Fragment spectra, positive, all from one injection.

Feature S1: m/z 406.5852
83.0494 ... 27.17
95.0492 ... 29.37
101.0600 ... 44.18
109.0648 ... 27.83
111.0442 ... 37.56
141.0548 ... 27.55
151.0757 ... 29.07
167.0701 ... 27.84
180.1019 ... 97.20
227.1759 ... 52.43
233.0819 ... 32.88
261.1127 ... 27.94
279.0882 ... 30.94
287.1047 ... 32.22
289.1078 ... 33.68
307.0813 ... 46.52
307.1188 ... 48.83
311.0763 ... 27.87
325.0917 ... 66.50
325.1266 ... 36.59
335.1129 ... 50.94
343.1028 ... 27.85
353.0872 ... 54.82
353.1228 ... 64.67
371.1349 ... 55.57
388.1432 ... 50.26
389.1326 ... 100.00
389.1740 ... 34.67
Low-mass fragments fit 151.0757 C9H11O2+, 141.0548 C7H9O3+, 111.0442 C6H7O2+, 109.0648 C7H9O+, 101.0600 C5H9O2+, 95.0492 C6H7O+, 83.0494 C5H7O+. Eluted at 173 s.

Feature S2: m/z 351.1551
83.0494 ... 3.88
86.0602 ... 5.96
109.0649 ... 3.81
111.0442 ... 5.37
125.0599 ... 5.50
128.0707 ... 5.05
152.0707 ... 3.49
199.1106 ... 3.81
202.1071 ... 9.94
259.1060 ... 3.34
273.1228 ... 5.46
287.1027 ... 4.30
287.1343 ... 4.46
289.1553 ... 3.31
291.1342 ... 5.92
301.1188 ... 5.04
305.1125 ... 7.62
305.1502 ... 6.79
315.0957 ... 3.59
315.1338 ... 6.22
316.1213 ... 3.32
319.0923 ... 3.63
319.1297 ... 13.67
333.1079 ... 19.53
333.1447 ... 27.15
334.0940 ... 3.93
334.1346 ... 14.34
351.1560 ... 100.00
Ion formula probably C17H23N2O6+. A better scan would help confirm this. Eluted at 163 s.
Annotated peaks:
m/z 83.0494 C5H7O+
m/z 86.0602 C4H8NO+
m/z 109.0649 C7H9O+
m/z 111.0442 C6H7O2+
m/z 125.0599 C7H9O2+
m/z 128.0707 C6H10NO2+
m/z 152.0707 C8H10NO2+
m/z 202.1071 C9H16NO4+
m/z 259.1060 C11H17NO6+•
m/z 273.1228 C15H17N2O3+ loss of C2H6O3
m/z 287.1027 C15H15N2O4+ loss of C2H8O2
m/z 289.1553 C16H21N2O3+ loss of CH2O3
m/z 291.1342 C15H19N2O4+ loss of C2H4O2
m/z 301.1188 C16H17N2O4+ loss of CH6O2
m/z 305.1125 C15H17N2O5+ loss of C2H6O
m/z 305.1502 C16H21N2O4+ loss of CH2O2
m/z 315.1338 C17H19N2O4+ loss of 2 H2O
m/z 319.1297 C16H19N2O5+ loss of CH4O
m/z 333.1447 C17H21N2O5+ loss of H2O
m/z 351.1560 C17H23N2O6+ (precursor)

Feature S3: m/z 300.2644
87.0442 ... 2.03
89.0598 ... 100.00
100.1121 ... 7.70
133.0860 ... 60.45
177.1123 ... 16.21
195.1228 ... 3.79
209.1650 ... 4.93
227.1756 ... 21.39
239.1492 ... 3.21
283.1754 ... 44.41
Low-mass fragments fit 100.1121 C6H14N+, 89.0598 C4H9O2+. Commonly read as 89.0598 (polyethylene glycol unit), though other structures fit. Eluted at 165 s.

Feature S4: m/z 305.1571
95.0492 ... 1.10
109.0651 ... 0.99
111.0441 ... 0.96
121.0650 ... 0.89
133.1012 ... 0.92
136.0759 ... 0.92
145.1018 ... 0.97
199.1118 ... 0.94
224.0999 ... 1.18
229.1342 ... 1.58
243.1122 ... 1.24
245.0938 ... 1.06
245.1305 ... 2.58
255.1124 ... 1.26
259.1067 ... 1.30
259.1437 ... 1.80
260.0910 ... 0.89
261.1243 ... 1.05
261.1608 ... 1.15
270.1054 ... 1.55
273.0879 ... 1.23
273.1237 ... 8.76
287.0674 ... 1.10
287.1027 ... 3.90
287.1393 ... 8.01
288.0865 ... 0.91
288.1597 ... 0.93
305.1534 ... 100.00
Reads as calcium adduct ion (CaC12H29N2O2S+). Eluted at 173 s.

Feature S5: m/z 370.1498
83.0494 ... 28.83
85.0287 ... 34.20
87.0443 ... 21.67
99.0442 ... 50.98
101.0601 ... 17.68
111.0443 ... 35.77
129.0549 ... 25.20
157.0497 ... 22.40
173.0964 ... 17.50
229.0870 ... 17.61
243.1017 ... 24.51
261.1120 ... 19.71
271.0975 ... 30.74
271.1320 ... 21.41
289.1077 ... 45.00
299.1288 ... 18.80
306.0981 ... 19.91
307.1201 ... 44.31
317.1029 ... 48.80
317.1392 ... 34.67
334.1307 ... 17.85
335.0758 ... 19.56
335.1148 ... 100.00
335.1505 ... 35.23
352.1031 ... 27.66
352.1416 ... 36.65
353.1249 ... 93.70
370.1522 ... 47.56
Composition C17H24NO8+; not identified further. Eluted at 179 s.
Annotated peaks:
m/z 83.0494 C5H7O+
m/z 85.0287 C4H5O2+
m/z 87.0443 C4H7O2+
m/z 99.0442 C5H7O2+
m/z 101.0601 C5H9O2+
m/z 111.0443 C6H7O2+
m/z 129.0549 C6H9O3+
m/z 157.0497 C7H9O4+
m/z 173.0964 C12H13O+
m/z 229.0870 C14H13O3+
m/z 243.1017 C15H15O3+
m/z 261.1120 C15H17O4+
m/z 271.0975 C16H15O4+ loss of CH9NO4
m/z 289.1077 C16H17O5+ loss of CH7NO3
m/z 306.0981 C15H16NO6+ loss of C2H8O2
m/z 317.1029 C17H17O6+ loss of 2 H2O + NH3
m/z 370.1522 C17H24NO8+ (precursor)

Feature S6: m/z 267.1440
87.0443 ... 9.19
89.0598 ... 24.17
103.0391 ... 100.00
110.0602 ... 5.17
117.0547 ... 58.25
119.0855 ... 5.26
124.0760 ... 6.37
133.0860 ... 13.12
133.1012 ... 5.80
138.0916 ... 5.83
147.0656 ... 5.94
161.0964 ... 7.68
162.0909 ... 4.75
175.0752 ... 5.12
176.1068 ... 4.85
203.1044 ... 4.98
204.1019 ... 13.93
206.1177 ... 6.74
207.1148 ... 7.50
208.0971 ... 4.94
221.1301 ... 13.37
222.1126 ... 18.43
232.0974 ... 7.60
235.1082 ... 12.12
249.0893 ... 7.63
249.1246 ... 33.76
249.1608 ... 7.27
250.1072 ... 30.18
Low-mass fragments fit 147.0656 C6H11O4+, 138.0916 C8H12NO+, 133.0860 C6H13O3+, 124.0760 C7H10NO+, 117.0547 C5H9O3+, 110.0602 C6H8NO+, 103.0391 C4H7O3+, 89.0598 C4H9O2+, 87.0443 C4H7O2+. Commonly read as 89.0598 (polyethylene glycol unit), though other structures fit. Eluted at 186 s.

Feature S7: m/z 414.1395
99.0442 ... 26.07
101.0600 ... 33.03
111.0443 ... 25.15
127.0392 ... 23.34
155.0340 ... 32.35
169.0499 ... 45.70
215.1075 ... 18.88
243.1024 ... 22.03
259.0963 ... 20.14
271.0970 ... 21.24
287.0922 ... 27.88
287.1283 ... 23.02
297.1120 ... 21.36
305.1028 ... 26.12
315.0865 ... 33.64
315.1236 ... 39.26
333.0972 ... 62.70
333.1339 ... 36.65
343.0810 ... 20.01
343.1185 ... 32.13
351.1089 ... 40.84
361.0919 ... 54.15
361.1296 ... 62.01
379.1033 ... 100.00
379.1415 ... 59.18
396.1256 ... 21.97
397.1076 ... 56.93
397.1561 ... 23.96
C18H24NO10+; most likely C18H20O10 as [M+NH4]+. No structure assigned. Eluted at 167 s.
Annotated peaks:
m/z 99.0442 C5H7O2+
m/z 101.0600 C5H9O2+
m/z 111.0443 C6H7O2+
m/z 127.0392 C6H7O3+
m/z 155.0340 C7H7O4+
m/z 169.0499 C8H9O4+
m/z 215.1075 C14H15O2+
m/z 243.1024 C15H15O3+
m/z 259.0963 C15H15O4+
m/z 271.0970 C16H15O4+
m/z 287.0922 C16H15O5+
m/z 287.1283 C17H19O4+
m/z 305.1028 C16H17O6+
m/z 315.0865 C17H15O6+ loss of CH9NO4
m/z 333.0972 C17H17O7+ loss of CH7NO3
m/z 343.0810 C18H15O7+ loss of H9NO3
m/z 361.0919 C18H17O8+ loss of 2 H2O + NH3
m/z 379.1033 C18H19O9+ loss of H2O + NH3

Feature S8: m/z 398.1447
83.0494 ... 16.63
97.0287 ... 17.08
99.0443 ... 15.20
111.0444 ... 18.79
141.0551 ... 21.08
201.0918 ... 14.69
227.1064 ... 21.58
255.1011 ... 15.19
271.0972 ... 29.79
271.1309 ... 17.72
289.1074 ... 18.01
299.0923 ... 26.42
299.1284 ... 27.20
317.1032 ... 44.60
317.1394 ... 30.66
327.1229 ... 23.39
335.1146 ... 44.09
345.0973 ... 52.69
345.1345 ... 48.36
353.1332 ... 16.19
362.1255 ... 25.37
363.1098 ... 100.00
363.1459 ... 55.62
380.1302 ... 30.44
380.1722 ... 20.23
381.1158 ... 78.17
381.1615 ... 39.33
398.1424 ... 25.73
C18H24NO9+; most likely C18H20O9 as [M+NH4]+. No structure assigned. Eluted at 180 s.

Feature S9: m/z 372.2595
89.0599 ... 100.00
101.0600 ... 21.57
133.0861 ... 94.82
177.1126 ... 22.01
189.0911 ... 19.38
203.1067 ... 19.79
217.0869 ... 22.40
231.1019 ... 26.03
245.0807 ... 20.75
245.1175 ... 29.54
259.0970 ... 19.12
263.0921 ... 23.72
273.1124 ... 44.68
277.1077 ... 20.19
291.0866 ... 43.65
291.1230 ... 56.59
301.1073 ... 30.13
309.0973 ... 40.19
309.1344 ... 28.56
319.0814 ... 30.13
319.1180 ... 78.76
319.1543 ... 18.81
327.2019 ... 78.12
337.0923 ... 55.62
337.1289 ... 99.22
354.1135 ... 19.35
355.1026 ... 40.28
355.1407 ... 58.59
C16H38NO8+; most likely C16H34O8 as [M+NH4]+. No structure assigned. Much of the strong signal is not assigned to this ion. Eluted at 192 s.

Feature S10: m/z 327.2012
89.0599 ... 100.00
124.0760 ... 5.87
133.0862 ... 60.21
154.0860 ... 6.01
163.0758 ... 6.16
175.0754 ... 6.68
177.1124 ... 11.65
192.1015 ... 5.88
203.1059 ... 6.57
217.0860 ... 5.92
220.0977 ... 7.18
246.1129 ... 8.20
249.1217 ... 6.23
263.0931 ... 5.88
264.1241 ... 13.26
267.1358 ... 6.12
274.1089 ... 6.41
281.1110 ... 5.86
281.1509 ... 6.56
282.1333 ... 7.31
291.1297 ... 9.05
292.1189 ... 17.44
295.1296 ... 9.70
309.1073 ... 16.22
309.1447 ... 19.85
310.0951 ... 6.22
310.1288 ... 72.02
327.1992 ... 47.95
[M+H]+ of C14H30O8; a weak lead is heptaethylene glycol, OCCOCCOCCOCCOCCOCCOCCO or something close to it. Eluted at 182 s.
Chance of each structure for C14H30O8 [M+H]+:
heptaethylene glycol, OCCOCCOCCOCCOCCOCCOCCO: 13%
none of these: 87%
Annotated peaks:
m/z 89.0599 C4H9O2+
m/z 133.0862 C6H13O3+
m/z 163.0758 C10H11O2+
m/z 175.0754 C11H11O2+
m/z 177.1124 C8H17O4+
m/z 327.1992 C14H31O8+ (precursor)

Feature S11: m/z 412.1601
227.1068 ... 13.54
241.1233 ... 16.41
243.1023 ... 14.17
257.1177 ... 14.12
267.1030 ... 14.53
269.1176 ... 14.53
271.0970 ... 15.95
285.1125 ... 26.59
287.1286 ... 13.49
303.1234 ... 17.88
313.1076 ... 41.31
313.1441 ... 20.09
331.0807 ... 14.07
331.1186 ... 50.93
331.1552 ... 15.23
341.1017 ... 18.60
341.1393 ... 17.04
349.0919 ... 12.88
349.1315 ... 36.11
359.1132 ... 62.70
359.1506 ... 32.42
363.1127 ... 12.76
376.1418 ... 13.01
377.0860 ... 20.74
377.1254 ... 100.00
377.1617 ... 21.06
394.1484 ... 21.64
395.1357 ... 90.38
C19H26NO9+; most likely C19H22O9 as [M+NH4]+. No structure assigned. Eluted at 191 s.

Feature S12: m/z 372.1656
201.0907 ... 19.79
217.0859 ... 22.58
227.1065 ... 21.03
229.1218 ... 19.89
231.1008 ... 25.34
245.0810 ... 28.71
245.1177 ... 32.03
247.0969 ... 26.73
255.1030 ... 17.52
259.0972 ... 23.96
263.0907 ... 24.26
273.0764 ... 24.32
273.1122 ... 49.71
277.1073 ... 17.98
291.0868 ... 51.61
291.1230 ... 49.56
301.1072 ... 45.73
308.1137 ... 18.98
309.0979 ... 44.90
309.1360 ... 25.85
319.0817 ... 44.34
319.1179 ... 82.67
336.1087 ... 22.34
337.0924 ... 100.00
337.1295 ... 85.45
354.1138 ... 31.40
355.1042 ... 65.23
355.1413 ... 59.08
C17H26NO8+; most likely C17H22O8 as [M+NH4]+. No structure assigned. Eluted at 156 s.
Annotated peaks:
m/z 201.0907 C13H13O2+
m/z 227.1065 C15H15O2+
m/z 229.1218 C15H17O2+
m/z 231.1008 C14H15O3+
m/z 245.0810 C14H13O4+
m/z 245.1177 C15H17O3+
m/z 247.0969 C14H15O4+
m/z 259.0972 C15H15O4+
m/z 263.0907 C14H15O5+
m/z 273.0764 C15H13O5+ loss of C2H13NO3
m/z 273.1122 C16H17O4+ loss of CH9NO4
m/z 277.1073 C15H17O5+ loss of C2H9NO3
m/z 291.0868 C15H15O6+ loss of C2H11NO2
m/z 291.1230 C16H19O5+ loss of CH7NO3
m/z 301.1072 C17H17O5+ loss of H9NO3
m/z 308.1137 C15H18NO6+ loss of C2H8O2
m/z 309.0979 C15H17O7+ loss of C2H9NO
m/z 319.1179 C17H19O6+ loss of 2 H2O + NH3

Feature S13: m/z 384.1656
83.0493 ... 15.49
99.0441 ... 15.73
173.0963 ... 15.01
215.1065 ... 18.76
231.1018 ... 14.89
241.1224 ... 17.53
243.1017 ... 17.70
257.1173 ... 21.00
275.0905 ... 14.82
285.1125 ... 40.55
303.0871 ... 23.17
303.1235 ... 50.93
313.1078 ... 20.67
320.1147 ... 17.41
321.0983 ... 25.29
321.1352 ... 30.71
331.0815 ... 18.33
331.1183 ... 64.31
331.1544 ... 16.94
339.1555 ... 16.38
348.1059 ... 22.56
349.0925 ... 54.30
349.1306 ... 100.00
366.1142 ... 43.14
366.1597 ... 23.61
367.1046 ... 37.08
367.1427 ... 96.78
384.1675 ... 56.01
Composition C18H26NO8+; not identified further. Another ion of the same compound would help confirm this. Eluted at 181 s.

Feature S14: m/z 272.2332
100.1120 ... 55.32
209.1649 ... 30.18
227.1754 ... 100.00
Mass differences fit C2H7N to 227.1754. Tentative formulas, best first: C14H30N3O2+ 0.84. The first would be C14H29N3O2 as [M+H]+. Assuming C14H30N3O2+: fragments: 227.1754 C12H23N2O2+, 209.1649 C12H21N2O+, 100.1120 C6H14N+. Eluted at 164 s.

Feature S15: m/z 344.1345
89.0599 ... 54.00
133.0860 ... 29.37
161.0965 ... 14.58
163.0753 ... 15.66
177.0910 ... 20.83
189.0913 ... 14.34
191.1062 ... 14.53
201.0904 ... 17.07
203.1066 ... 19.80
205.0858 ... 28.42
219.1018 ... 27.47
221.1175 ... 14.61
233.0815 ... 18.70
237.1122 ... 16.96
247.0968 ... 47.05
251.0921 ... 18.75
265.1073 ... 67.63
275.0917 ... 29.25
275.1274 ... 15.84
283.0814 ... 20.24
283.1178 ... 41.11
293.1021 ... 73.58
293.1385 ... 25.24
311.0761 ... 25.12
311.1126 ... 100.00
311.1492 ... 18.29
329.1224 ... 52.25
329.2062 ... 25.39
Ion formula probably C15H22NO8+. Eluted at 185 s.
Annotated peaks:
m/z 89.0599 C4H9O2+
m/z 133.0860 C6H13O3+
m/z 161.0965 C11H13O+
m/z 163.0753 C10H11O2+
m/z 177.0910 C11H13O2+
m/z 189.0913 C12H13O2+
m/z 191.1062 C12H15O2+
m/z 201.0904 C13H13O2+
m/z 203.1066 C13H15O2+
m/z 205.0858 C12H13O3+
m/z 219.1018 C13H15O3+
m/z 221.1175 C13H17O3+
m/z 233.0815 C13H13O4+
m/z 237.1122 C13H17O4+
m/z 247.0968 C14H15O4+ loss of CH7NO4
m/z 251.0921 C13H15O5+ loss of C2H7NO3
m/z 265.1073 C14H17O5+ loss of CH5NO3
m/z 283.0814 C13H15O7+ loss of C2H7NO
m/z 283.1178 C14H19O6+ loss of CH3NO2

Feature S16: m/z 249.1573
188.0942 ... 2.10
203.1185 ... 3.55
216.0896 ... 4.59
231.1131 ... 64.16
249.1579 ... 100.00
Composition C12H22N2NaO2+; not identified further. Another ion of the same compound would help confirm this. Eluted at 166 s.

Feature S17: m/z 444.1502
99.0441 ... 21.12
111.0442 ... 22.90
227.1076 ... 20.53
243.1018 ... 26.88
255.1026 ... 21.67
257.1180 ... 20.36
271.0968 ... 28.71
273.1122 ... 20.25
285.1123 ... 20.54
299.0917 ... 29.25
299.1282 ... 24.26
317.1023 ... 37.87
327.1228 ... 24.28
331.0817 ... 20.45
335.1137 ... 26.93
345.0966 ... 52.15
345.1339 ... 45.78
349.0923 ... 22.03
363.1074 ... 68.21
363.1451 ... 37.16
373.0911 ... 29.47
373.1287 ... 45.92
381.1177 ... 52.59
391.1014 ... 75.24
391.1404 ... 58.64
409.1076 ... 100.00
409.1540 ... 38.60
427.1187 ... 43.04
C19H26NO11+; most likely C19H22O11 as [M+NH4]+. No structure assigned. Eluted at 177 s.
Annotated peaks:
m/z 99.0441 C5H7O2+
m/z 111.0442 C6H7O2+
m/z 227.1076 C15H15O2+
m/z 243.1018 C15H15O3+
m/z 255.1026 C16H15O3+
m/z 257.1180 C16H17O3+
m/z 271.0968 C16H15O4+
m/z 273.1122 C16H17O4+
m/z 285.1123 C17H17O4+
m/z 299.0917 C17H15O5+
m/z 299.1282 C18H19O4+
m/z 317.1023 C17H17O6+
m/z 331.0817 C17H15O7+
m/z 335.1137 C17H19O7+
m/z 345.0966 C18H17O7+ loss of CH9NO4
m/z 349.0923 C17H17O8+ loss of C2H9NO3
m/z 363.1074 C18H19O8+ loss of CH7NO3
m/z 373.0911 C19H17O8+ loss of H9NO3
m/z 381.1177 C18H21O9+ loss of CH5NO2

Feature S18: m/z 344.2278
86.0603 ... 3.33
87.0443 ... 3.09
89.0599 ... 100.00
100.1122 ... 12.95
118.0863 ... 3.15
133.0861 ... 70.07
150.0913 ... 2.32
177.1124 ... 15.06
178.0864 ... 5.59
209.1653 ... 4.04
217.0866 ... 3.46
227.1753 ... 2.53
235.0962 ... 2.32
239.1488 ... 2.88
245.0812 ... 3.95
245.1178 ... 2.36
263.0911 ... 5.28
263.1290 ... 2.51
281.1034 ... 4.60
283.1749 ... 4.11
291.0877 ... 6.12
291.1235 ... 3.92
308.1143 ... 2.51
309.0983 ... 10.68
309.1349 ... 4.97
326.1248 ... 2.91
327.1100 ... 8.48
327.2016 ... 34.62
[M+NH4]+ of C14H30O8; probably heptaethylene glycol, OCCOCCOCCOCCOCCOCCOCCO or a near isomer. Eluted at 172 s.
Chance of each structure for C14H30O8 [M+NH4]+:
heptaethylene glycol, OCCOCCOCCOCCOCCOCCOCCO: 15%
none of these: 85%
Annotated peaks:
m/z 89.0599 C4H9O2+
m/z 133.0861 C6H13O3+
m/z 177.1124 C8H17O4+
m/z 178.0864 C10H12NO2+
m/z 283.1749 C12H27O7+ loss of C2H7NO
m/z 327.2016 C14H31O8+ loss of NH3

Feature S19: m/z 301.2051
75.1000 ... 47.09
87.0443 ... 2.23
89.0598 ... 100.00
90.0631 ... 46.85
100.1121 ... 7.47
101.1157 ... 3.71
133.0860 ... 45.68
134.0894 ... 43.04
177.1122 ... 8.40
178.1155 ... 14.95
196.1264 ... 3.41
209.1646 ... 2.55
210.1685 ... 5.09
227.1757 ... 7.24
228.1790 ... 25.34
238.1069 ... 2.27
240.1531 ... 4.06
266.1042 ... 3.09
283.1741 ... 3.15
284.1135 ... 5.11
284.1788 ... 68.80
Ion formula probably C12H30NO7+. What was isolated is the M+1 isotope of that ion. Eluted at 166 s.

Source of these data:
Source given for the study: Ocean Environmental Samples
MS platform: Q Exactive
This injection: method: Q Exactive
Title: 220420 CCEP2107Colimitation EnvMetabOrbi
